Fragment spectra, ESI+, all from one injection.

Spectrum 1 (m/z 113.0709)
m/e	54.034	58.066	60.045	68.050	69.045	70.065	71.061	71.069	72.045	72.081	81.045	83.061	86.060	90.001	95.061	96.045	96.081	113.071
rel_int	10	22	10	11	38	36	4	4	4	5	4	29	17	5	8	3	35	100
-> C5H9N2O+; most likely C5H8N2O as [M+H]+. No structure assigned. It comes off at 20.4 min.
Fragment ions: m/z 54.034 C3H4N+ (loss of C2H5NO) | m/z 58.066 C3H8N+ (loss of C2HNO) | m/z 60.045 C2H6NO+ (loss of C3H3N) | m/z 68.050 C4H6N+ (loss of CH3NO) | m/z 69.045 C3H5N2+ (loss of C2H4O) | m/z 70.065 C4H8N+ (loss of HNCO) | m/z 71.061 C3H7N2+ (loss of C2H2O) | m/z 72.045 C3H6NO+ (loss of C2H3N) | m/z 81.045 C4H5N2+ (loss of CH4O) | m/z 83.061 C4H7N2+ (loss of CH2O) | m/z 86.060 C4H8NO+ (loss of HCN) | m/z 95.061 C5H7N2+ (loss of H2O) | m/z 96.045 C5H6NO+ (loss of NH3) | m/z 113.071 C5H9N2O+ precursor

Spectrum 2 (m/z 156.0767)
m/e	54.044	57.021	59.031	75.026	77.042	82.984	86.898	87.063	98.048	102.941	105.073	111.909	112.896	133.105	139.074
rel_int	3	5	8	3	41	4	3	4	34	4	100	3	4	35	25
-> Tentative composition C6H10N3O2+. This scan alone may not settle the call. Much of the strong signal is not assigned to this ion. It comes off at 20.2 min.

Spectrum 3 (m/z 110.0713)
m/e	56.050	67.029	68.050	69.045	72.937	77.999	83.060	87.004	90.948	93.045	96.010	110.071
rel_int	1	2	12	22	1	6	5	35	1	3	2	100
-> Tentative composition C5H8N3+. It comes off at 20.9 min.

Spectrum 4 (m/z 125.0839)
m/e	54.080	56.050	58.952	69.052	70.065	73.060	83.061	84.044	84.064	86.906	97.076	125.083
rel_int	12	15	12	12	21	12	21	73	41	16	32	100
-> By mass alone: 97.076 C5H9N2+, 84.044 C4H6NO+, 83.061 C4H7N2+, 70.065 C4H8N+, 56.050 C3H6N+. Commonly read as 84.044 (glutamate or glutamine fragment), 70.065 (proline immonium), though other structures fit. No formula scored well. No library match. It comes off at 20.3 min.

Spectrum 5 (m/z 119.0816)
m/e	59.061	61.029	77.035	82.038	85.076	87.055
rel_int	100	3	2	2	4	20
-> Tentative composition C4H11N2O2+. It comes off at 20.8 min.
Fragment ions: m/z 59.061 C2H7N2+ (loss of C2H4O2) | m/z 87.055 C3H7N2O+ (loss of CH4O)

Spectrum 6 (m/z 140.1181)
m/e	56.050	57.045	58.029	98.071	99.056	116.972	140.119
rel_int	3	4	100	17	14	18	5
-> Tentative composition C7H14N3+. The call may need more than this one scan. Much of the strong signal is not assigned to this ion. It comes off at 21.1 min.

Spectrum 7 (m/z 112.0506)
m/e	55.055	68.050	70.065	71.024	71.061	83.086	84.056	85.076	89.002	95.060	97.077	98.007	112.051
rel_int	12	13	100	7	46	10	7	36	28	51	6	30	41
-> Tentative composition C4H6N3O+. It comes off at 21.0 min.

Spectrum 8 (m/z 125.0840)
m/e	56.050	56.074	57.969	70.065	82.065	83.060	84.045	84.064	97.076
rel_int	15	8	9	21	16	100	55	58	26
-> By mass alone: 97.076 C5H9N2+, 84.045 C4H6NO+, 83.060 C4H7N2+, 82.065 C5H8N+, 70.065 C4H8N+, 56.050 C3H6N+. Commonly read as 84.045 (glutamate or glutamine fragment), 70.065 (proline immonium), though other structures fit. No formula scored well. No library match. It comes off at 20.8 min.

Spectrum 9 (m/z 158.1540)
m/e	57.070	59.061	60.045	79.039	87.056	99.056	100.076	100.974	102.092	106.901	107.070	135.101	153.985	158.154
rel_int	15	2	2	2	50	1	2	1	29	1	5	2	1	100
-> C9H20NO+; most likely C9H19NO as [M+H]+. No structure assigned. It comes off at 20.7 min.

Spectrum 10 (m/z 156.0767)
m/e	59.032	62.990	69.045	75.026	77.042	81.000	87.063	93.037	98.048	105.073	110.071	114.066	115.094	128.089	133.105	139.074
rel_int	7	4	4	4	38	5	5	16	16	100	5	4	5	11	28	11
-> Tentative composition C6H10N3O2+. This scan alone may not settle the call. Much of the strong signal is not assigned to this ion. It comes off at 21.1 min.

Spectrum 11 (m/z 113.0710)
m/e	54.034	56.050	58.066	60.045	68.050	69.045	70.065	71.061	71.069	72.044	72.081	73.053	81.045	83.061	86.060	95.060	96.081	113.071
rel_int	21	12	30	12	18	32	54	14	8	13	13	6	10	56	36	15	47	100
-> C5H9N2O+; most likely C5H8N2O as [M+H]+. No structure assigned. It comes off at 20.8 min.
Fragment ions: m/z 54.034 C3H4N+ (loss of C2H5NO) | m/z 56.050 C3H6N+ (loss of C2H3NO) | m/z 58.066 C3H8N+ (loss of C2HNO) | m/z 60.045 C2H6NO+ (loss of C3H3N) | m/z 68.050 C4H6N+ (loss of CH3NO) | m/z 69.045 C3H5N2+ (loss of C2H4O) | m/z 70.065 C4H8N+ (loss of HNCO) | m/z 71.061 C3H7N2+ (loss of C2H2O) | m/z 72.044 C3H6NO+ (loss of C2H3N) | m/z 81.045 C4H5N2+ (loss of CH4O) | m/z 83.061 C4H7N2+ (loss of CH2O) | m/z 86.060 C4H8NO+ (loss of HCN) | m/z 95.060 C5H7N2+ (loss of H2O) | m/z 113.071 C5H9N2O+ precursor

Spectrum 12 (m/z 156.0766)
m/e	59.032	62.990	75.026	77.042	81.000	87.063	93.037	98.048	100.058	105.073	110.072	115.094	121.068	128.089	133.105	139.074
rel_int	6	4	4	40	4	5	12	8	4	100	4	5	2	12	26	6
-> Tentative composition C6H10N3O2+. This scan alone may not settle the call. Much of the strong signal is not assigned to this ion. It comes off at 20.6 min.

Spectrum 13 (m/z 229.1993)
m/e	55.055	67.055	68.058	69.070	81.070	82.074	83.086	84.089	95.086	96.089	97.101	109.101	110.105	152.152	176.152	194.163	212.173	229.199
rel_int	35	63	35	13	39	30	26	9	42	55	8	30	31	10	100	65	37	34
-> Neutral losses: NH3 to 212.173, H2O + NH3 to 194.163. By mass alone: 97.101 C7H13+, 83.086 C6H11+, 69.070 C5H9+, 55.055 C4H7+. No formula scored well. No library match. It comes off at 20.3 min.

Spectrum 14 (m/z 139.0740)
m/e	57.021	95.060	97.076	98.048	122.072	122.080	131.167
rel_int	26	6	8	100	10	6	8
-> By mass alone: 122.072 C6H8N3+, 97.076 C5H9N2+, 95.060 C5H7N2+. No formula scored well. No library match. It comes off at 20.8 min.

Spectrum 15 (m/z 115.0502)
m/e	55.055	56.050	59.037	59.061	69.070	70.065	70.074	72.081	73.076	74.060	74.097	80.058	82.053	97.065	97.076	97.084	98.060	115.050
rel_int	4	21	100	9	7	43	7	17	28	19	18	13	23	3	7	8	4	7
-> Tentative composition C4H7N2O2+. It comes off at 21.0 min.

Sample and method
Organism or sample type: Camellia sinensis
Mass spectrometer: Thermo Q-Exactive Focus
Preparation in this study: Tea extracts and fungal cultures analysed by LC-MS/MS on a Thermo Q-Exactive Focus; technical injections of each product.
Material: dark tea leaves
Factory: Shaanxi Xianyang Jing Wei Fu Tea Co. Ltd
Time: 1 years storage
Treatment: Fuzhuan brick tea
Project: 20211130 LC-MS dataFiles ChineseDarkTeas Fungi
Keywords: Chinese dark teas, fungi
Repository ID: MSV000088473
